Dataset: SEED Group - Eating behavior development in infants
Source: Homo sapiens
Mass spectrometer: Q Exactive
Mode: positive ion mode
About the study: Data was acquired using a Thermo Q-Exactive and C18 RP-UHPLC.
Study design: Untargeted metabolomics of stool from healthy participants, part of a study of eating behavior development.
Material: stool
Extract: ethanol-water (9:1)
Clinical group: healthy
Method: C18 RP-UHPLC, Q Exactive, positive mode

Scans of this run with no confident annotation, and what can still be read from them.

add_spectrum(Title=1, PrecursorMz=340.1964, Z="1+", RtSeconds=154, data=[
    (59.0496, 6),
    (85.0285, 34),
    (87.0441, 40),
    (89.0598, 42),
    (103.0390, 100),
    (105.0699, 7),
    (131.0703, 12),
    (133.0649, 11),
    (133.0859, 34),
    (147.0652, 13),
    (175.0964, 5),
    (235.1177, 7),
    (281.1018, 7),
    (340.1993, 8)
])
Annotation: [M+NH4]+ of C14H26O8; best candidate, uncertain: 1,4,7,10,13,16,19-heptaoxacyclohenicosan-2-one, O=C1COCCOCCOCCOCCOCCOCCO1.
Ranked candidates for C14H26O8 [M+NH4]+: 1,4,7,10,13,16,19-heptaoxacyclohenicosan-2-one, O=C1COCCOCCOCCOCCOCCOCCO1: 0.62; none of these: 0.38
Peak formulas, by exact mass: 59.0496: C3H7O+; 85.0285: C4H5O2+; 87.0441: C4H7O2+; 89.0598: C4H9O2+; 103.0390: C4H7O3+; 105.0699: C8H9+; 131.0703: C6H11O3+; 133.0649: C9H9O+; 147.0652: C6H11O4+; 175.0964: C8H15O4+; 235.1177: C10H19O6+; 340.1993: C14H30NO8+ precursor

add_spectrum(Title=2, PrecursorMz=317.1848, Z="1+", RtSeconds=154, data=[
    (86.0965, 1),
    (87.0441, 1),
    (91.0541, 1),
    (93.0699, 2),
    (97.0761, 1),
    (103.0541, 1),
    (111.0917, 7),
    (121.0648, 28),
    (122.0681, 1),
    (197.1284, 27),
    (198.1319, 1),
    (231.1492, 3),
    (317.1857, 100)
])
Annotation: Best ion formula, uncertain: C18H25N2O3+.
Peak formulas, by exact mass: 87.0441: C4H7O2+; 93.0699: C7H9+; 111.0917: C6H11N2+; 121.0648: C8H9O+; 197.1284: C10H17N2O2+; 231.1492: C14H19N2O+; 317.1857: C18H25N2O3+ precursor

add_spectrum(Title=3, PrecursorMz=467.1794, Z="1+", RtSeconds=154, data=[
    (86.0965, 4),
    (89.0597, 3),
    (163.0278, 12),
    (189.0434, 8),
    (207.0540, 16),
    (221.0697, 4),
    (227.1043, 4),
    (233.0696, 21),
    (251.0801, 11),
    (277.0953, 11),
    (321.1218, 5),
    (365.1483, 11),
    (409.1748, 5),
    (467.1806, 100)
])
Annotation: Best ion formula, uncertain: C23H28N2NaO7+. Another ion of the same compound would help confirm this.
Peak formulas, by exact mass: 86.0965: C5H12N+; 89.0597: C4H9O2+; 227.1043: C13H16NaO2+; 233.0696: C13H10N2NaO+; 251.0801: C13H12N2NaO2+; 277.0953: C15H14N2NaO2+; 321.1218: C17H18N2NaO3+; 467.1806: C23H28N2NaO7+ precursor

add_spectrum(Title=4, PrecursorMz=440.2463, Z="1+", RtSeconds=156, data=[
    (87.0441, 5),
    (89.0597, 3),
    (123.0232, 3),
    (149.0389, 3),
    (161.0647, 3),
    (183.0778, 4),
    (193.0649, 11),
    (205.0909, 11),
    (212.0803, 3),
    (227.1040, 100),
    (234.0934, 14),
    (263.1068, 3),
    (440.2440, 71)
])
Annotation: Best ion formula, uncertain: C17H39NNaO10+. Another ion of the same compound would help confirm this.
Peak formulas, by exact mass: 87.0441: C4H7O2+; 440.2440: C17H39NNaO10+ precursor

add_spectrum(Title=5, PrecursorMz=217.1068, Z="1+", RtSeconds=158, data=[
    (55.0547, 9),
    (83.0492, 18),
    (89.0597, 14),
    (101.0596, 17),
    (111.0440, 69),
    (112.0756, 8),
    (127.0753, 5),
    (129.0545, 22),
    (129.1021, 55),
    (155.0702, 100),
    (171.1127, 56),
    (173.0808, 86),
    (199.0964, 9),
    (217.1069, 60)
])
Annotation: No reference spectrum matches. Candidate ion formulas, none certain: C10H17O5+, score 0.78. Top candidate: [M+H]+ of C10H16O5. Assuming C10H17O5+: assigned ions: 199.0964 C10H15O4+, 173.0808 C8H13O4+, 155.0702 C8H11O3+, 129.0545 C6H9O3+, 127.0753 C7H11O2+, 111.0440 C6H7O2+, 101.0596 C5H9O2+, 89.0597 C4H9O2+, 83.0492 C5H7O+, 55.0547 C4H7+.

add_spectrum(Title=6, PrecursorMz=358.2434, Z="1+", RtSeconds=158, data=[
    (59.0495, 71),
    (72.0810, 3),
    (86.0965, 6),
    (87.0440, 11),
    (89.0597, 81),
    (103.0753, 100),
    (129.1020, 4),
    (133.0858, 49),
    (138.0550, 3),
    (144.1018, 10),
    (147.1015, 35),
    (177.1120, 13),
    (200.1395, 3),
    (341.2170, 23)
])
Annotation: Likely COCCOCCOCCOCCOCCOCCOCCO (C15H32O8, [M+NH4]+). Likely class: Organooxygen compounds.
Ranked candidates for C15H32O8 [M+NH4]+: COCCOCCOCCOCCOCCOCCOCCO: 0.74; none of these: 0.26
Peak formulas, by exact mass: 59.0495: C3H7O+; 87.0440: C4H7O2+; 89.0597: C4H9O2+; 103.0753: C5H11O2+; 147.1015: C7H15O3+; 177.1120: C8H17O4+; 341.2170: C15H33O8+

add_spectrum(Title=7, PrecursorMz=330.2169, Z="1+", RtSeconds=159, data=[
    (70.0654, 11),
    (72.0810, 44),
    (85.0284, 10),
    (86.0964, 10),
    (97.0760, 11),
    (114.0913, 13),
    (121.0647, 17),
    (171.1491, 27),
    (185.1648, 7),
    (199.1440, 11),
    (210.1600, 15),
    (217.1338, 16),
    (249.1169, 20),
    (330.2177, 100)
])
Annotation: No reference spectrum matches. No confident formula. Low-mass fragments fit 171.1491 C9H19N2O+, 121.0647 C8H9O+, 114.0913 C6H12NO+, 97.0760 C5H9N2+, 86.0964 C5H12N+, 85.0284 C4H5O2+, 72.0810 C4H10N+, 70.0654 C4H8N+. Often a marker: 86.0964 (leucine or isoleucine immonium), 70.0654 (proline immonium); isomers are possible.

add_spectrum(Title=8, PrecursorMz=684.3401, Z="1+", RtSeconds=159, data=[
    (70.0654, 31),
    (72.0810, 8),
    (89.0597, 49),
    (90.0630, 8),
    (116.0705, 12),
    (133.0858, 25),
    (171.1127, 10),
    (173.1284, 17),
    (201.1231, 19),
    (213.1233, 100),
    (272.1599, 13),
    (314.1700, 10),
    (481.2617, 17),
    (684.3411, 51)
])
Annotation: Ion C28H55NNaO16+, likely [M+Na]+ of C28H55NO16; structure open. Likely class: Organooxygen compounds. Another ion of the same compound would help confirm this.
Peak formulas, by exact mass: 70.0654: C4H8N+; 72.0810: C4H10N+; 89.0597: C4H9O2+; 116.0705: C5H10NO2+; 481.2617: C20H42NaO11+; 684.3411: C28H55NNaO16+ precursor

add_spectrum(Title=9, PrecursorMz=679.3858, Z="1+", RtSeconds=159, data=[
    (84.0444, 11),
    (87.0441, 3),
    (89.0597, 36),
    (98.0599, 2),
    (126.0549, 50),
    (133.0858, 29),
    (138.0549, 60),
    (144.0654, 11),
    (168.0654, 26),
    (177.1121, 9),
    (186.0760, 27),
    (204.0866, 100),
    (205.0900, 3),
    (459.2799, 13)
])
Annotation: Ion C28H59N2O16+, likely [M+NH4]+ of C28H55NO16; structure open. Likely class: Organooxygen compounds.
Ranked candidates for C28H55NO16 [M+NH4]+: CC(=O)NC1C(OCCOCCOCCOCCOCCOCCOCCOCCOCCOCCO)OC(CO)C(O)C1O (in silico): 0.15; CC(=O)NCC1OC(OCCOCCOCCOCCOCCOCCOCCOCCOCCOCCO)C(O)C(O)C1O (in silico): 0.03; none of these: 0.82
Peak formulas, by exact mass: 84.0444: C4H6NO+; 89.0597: C4H9O2+; 126.0549: C6H8NO2+; 138.0549: C7H8NO2+; 144.0654: C6H10NO3+; 168.0654: C8H10NO3+; 177.1121: C8H17O4+; 186.0760: C8H12NO4+; 204.0866: C8H14NO5+; 459.2799: C20H43O11+

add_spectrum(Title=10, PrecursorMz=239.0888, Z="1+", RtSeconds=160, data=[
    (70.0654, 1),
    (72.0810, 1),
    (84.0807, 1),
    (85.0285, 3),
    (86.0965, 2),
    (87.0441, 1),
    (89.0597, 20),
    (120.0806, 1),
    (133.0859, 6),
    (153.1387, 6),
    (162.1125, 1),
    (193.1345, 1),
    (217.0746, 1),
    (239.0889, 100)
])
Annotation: Best ion formula, uncertain: C10H16NaO5+. Another ion of the same compound would help confirm this.
Peak formulas, by exact mass: 85.0285: C4H5O2+; 87.0441: C4H7O2+; 89.0597: C4H9O2+; 239.0889: C10H16NaO5+ precursor

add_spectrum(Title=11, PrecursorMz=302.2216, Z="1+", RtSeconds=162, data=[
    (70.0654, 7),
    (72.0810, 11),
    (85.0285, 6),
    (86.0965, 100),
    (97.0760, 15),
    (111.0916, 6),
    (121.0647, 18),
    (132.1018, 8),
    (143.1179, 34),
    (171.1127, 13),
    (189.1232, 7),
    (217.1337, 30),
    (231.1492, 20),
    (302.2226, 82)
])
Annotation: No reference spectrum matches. Candidate ion formulas, none certain: C18H28N3O+, score 0.15. Low-mass fragments fit 143.1179 C7H15N2O+, 121.0647 C8H9O+, 111.0916 C6H11N2+, 97.0760 C5H9N2+, 86.0965 C5H12N+, 85.0285 C4H5O2+, 72.0810 C4H10N+, 70.0654 C4H8N+. Often a marker: 86.0965 (leucine or isoleucine immonium); isomers are possible.

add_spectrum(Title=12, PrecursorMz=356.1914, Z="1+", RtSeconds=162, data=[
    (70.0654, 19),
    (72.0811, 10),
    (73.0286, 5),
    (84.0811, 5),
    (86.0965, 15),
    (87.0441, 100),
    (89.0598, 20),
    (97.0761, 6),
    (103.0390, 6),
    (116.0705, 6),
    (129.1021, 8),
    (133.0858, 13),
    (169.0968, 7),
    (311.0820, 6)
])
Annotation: Best ion formula, uncertain: C14H30NO9+. A better scan would help confirm this.
Ranked candidates for C14H26O9 [M+NH4]+: O=C(O)CCOCCOCCOCCOCCOCCC(=O)O: 0.23; O=COCCOCCOCCOCCOCCOCCOC=O (in silico): 0.03; none of these: 0.74
Peak formulas, by exact mass: 73.0286: C3H5O2+; 87.0441: C4H7O2+; 89.0598: C4H9O2+; 103.0390: C4H7O3+

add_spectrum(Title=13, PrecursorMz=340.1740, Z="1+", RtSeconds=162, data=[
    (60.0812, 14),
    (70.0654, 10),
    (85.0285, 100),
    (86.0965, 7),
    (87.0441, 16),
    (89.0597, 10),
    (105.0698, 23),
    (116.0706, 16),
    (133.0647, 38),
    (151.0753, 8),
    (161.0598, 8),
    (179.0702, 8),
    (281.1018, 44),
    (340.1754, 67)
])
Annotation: A weak lead: CAR 10:4;O2, C17H25NO6, [M+H]+.
Peak formulas, by exact mass: 60.0812: C3H10N+; 70.0654: C4H8N+; 85.0285: C4H5O2+; 86.0965: C5H12N+; 87.0441: C4H7O2+; 89.0597: C4H9O2+; 105.0698: C8H9+; 116.0706: C5H10NO2+; 133.0647: C9H9O+; 151.0753: C9H11O2+; 161.0598: C10H9O2+; 179.0702: C10H11O3+; 281.1018: C14H17O6+; 340.1754: C17H26NO6+ precursor

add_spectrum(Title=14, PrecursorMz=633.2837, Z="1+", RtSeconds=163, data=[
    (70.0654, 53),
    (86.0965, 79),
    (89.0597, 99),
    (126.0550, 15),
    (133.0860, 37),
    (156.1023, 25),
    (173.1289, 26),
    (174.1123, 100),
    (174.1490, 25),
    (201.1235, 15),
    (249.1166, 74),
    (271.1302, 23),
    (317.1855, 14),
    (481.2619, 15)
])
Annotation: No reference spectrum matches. No confident formula. Low-mass fragments fit 174.1490 C9H20NO2+, 156.1023 C8H14NO2+, 126.0550 C6H8NO2+, 89.0597 C4H9O2+, 86.0965 C5H12N+, 70.0654 C4H8N+. Often a marker: 89.0597 (polyethylene glycol unit), 86.0965 (leucine or isoleucine immonium), 70.0654 (proline immonium); isomers are possible.

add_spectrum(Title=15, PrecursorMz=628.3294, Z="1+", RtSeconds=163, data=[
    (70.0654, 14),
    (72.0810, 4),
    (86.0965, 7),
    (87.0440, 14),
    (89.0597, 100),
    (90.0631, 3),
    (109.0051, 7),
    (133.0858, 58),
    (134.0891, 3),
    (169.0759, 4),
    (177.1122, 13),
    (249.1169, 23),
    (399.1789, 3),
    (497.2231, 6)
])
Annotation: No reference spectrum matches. No confident formula. Low-mass fragments fit 89.0597 C4H9O2+, 87.0440 C4H7O2+, 86.0965 C5H12N+, 70.0654 C4H8N+. Often a marker: 89.0597 (polyethylene glycol unit); isomers are possible.

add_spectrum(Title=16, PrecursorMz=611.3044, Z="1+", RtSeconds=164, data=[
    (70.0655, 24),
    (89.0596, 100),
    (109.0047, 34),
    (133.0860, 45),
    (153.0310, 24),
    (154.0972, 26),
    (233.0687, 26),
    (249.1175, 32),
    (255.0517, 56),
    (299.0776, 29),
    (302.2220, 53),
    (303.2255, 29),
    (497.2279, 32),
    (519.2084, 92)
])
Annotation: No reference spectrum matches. No confident formula. Low-mass fragments fit 154.0972 C7H12N3O+, 89.0596 C4H9O2+, 70.0655 C4H8N+. Often a marker: 89.0596 (polyethylene glycol unit), 70.0655 (proline immonium); isomers are possible.

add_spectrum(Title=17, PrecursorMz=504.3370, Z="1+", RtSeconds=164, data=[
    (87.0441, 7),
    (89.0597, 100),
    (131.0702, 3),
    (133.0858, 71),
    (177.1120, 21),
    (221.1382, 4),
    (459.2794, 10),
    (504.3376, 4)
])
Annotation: [M+NH4]+ of C22H46O11; best candidate, uncertain: CCOCCOCCOCCOCCOCCOCCOCCOCCOCCOCCO.
Ranked candidates for C22H46O11 [M+NH4]+: CCOCCOCCOCCOCCOCCOCCOCCOCCOCCOCCO: 0.64; OCCOCCOCCOCCOCCCCOCCOCCOCCOCCOCCO: 0.03; none of these: 0.33
Peak formulas, by exact mass: 87.0441: C4H7O2+; 89.0597: C4H9O2+; 177.1120: C8H17O4+; 459.2794: C20H43O11+; 504.3376: C22H50NO11+ precursor

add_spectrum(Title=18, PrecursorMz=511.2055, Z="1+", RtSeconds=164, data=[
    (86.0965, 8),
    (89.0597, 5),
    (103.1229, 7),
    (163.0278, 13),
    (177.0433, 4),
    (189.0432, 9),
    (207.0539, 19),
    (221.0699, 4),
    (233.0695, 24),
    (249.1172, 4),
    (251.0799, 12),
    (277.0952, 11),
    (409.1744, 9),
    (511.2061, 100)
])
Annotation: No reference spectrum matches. No confident formula. Low-mass fragments fit 103.1229 C5H15N2+, 89.0597 C4H9O2+, 86.0965 C5H12N+. Often a marker: 89.0597 (polyethylene glycol unit), 86.0965 (leucine or isoleucine immonium); isomers are possible.

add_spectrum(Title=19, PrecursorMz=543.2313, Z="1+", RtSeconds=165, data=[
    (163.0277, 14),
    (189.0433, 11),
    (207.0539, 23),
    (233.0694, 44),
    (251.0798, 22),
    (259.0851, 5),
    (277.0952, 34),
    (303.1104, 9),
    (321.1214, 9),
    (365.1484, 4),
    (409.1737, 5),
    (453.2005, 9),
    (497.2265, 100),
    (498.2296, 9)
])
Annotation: Best ion formula, uncertain: C26H36N2NaO9+. Another ion of the same compound would help confirm this.
Peak formulas, by exact mass: 189.0433: C11H6N2Na+; 233.0694: C13H10N2NaO+; 251.0798: C13H12N2NaO2+; 259.0851: C15H12N2NaO+; 277.0952: C15H14N2NaO2+; 303.1104: C17H16N2NaO2+; 321.1214: C17H18N2NaO3+; 365.1484: C19H22N2NaO4+; 409.1737: C21H26N2NaO5+; 497.2265: C25H34N2NaO7+

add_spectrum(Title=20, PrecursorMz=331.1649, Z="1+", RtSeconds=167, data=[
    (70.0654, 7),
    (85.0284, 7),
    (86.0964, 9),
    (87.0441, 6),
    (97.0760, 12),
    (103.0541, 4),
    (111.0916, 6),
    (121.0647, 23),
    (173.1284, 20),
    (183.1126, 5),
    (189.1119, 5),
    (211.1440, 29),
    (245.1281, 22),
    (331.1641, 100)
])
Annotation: Ion C18H23N2O4+, likely [M+H]+ of C18H22N2O4; structure open. A better scan would help confirm this.
Peak formulas, by exact mass: 70.0654: C4H8N+; 85.0284: C4H5O2+; 86.0964: C5H12N+; 87.0441: C4H7O2+; 97.0760: C5H9N2+; 103.0541: C8H7+; 111.0916: C6H11N2+; 121.0647: C8H9O+; 173.1284: C8H17N2O2+; 183.1126: C9H15N2O2+; 189.1119: C9H17O4+; 211.1440: C11H19N2O2+; 245.1281: C14H17N2O2+; 331.1641: C18H23N2O4+ precursor

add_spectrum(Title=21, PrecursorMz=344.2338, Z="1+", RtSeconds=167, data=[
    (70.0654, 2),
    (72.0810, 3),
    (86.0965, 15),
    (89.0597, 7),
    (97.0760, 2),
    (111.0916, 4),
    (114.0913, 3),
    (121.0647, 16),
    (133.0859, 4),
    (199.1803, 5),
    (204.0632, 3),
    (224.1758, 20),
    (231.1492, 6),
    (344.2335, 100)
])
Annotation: Best ion formula, uncertain: C20H30N3O2+.
Peak formulas, by exact mass: 70.0654: C4H8N+; 72.0810: C4H10N+; 86.0965: C5H12N+; 97.0760: C5H9N2+; 111.0916: C6H11N2+; 114.0913: C6H12NO+; 121.0647: C8H9O+; 199.1803: C11H23N2O+; 224.1758: C12H22N3O+; 231.1492: C14H19N2O+; 344.2335: C20H30N3O2+ precursor

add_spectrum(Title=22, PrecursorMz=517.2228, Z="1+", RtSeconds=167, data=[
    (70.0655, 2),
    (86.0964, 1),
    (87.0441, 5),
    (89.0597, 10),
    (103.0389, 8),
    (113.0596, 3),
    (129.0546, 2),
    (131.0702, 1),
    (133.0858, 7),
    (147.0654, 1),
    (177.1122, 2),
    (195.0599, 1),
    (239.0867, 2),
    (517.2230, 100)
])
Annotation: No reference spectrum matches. Candidate ion formulas, none certain: C19H37N2O14+, score 0.44. Low-mass fragments fit 131.0702 C6H11O3+, 129.0546 C6H9O3+, 113.0596 C6H9O2+, 103.0389 C4H7O3+, 89.0597 C4H9O2+, 87.0441 C4H7O2+, 86.0964 C5H12N+, 70.0655 C4H8N+. Often a marker: 89.0597 (polyethylene glycol unit), 70.0655 (proline immonium); isomers are possible.

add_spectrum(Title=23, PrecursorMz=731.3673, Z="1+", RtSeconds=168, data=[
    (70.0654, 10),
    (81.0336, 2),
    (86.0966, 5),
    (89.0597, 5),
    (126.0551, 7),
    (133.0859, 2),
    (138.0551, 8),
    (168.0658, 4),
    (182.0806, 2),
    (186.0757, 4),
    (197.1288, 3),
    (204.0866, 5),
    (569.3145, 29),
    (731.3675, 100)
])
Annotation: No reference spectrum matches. No confident formula. Mass differences fit C6H10O5 to 569.3145. Low-mass fragments fit 168.0658 C8H10NO3+, 138.0551 C7H8NO2+, 126.0551 C6H8NO2+, 89.0597 C4H9O2+, 86.0966 C5H12N+, 81.0336 C5H5O+, 70.0654 C4H8N+. Often a marker: 89.0597 (polyethylene glycol unit), 86.0966 (leucine or isoleucine immonium), 70.0654 (proline immonium); isomers are possible.

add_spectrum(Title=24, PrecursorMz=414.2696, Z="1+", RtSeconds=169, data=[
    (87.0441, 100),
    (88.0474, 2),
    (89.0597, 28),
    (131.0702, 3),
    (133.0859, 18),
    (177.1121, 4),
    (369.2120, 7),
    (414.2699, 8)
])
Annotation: Best ion formula, uncertain: C18H40NO9+.
Ranked candidates for C18H36O9 [M+NH4]+: C=COCCOCCOCCOCCOCCOCCOCCOCCO: 0.34; none of these: 0.66
Peak formulas, by exact mass: 87.0441: C4H7O2+; 89.0597: C4H9O2+; 177.1121: C8H17O4+; 369.2120: C16H33O9+; 414.2699: C18H40NO9+ precursor

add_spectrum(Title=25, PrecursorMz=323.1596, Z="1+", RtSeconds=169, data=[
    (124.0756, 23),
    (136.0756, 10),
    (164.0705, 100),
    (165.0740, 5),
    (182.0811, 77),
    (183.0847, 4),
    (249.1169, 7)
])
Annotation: Best ion formula, uncertain: C16H23N2O5+.
Peak formulas, by exact mass: 124.0756: C7H10NO+; 136.0756: C8H10NO+; 164.0705: C9H10NO2+; 182.0811: C9H12NO3+

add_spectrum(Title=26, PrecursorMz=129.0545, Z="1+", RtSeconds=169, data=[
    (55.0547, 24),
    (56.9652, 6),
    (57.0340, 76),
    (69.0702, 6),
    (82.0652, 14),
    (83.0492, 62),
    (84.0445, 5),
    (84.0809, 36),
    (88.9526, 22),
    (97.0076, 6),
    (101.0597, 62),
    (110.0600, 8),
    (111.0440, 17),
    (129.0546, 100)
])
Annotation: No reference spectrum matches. No confident formula. Mass differences fit H2O to 111.0440, CO to 101.0597, CH2O2 to 83.0492, C2H2O3 to 55.0547. Low-mass fragments fit 111.0440 C6H7O2+, 101.0597 C5H9O2+, 84.0445 C4H6NO+, 83.0492 C5H7O+, 69.0702 C5H9+, 57.0340 C3H5O+, 55.0547 C4H7+.

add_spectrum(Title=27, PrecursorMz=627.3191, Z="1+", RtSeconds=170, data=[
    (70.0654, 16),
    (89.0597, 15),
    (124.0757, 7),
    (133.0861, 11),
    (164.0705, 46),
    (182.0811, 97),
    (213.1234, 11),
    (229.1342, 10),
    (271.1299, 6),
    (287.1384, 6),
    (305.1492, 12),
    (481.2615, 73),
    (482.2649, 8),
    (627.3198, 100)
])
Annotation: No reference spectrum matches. No confident formula. Mass differences fit C6H10O4 to 481.2615. Low-mass fragments fit 124.0757 C7H10NO+, 89.0597 C4H9O2+, 70.0654 C4H8N+. Often a marker: 89.0597 (polyethylene glycol unit), 70.0654 (proline immonium); isomers are possible.

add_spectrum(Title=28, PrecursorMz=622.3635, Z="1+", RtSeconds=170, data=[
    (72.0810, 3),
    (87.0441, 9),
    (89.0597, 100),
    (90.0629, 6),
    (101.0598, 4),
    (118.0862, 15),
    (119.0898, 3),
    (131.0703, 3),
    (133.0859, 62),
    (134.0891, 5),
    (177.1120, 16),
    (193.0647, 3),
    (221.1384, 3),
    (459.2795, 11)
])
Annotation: Ion C26H56NO15+, likely [M+NH4]+ of C26H52O15; structure open.
Ranked candidates for C26H52O15 [M+NH4]+: CC1OC(OCCOCCOCCOCCOCCOCCOCCOCCOCCOCCO)C(O)C(O)C1O (in silico): 0.08; O=C(CO)OCCOCCOCCOCCOCCOCCOCCOCCOCCOCCOCCOCCO: 0.04; O=C(CCOCCOCCOCCOCCOCCOCCOCCOCCOCCOCCO)OCC(O)CO (in silico): 0.03; none of these: 0.85
Peak formulas, by exact mass: 87.0441: C4H7O2+; 89.0597: C4H9O2+; 101.0598: C5H9O2+; 177.1120: C8H17O4+; 459.2795: C20H43O11+

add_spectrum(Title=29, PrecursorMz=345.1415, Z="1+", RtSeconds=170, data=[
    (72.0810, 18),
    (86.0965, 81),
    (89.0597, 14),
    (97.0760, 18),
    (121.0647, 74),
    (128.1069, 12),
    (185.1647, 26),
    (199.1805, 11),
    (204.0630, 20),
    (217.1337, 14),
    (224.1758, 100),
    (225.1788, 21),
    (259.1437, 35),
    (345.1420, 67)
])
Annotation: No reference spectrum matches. No confident formula. Low-mass fragments fit 128.1069 C7H14NO+, 121.0647 C8H9O+, 97.0760 C5H9N2+, 89.0597 C4H9O2+, 86.0965 C5H12N+, 72.0810 C4H10N+. Often a marker: 86.0965 (leucine or isoleucine immonium); isomers are possible.
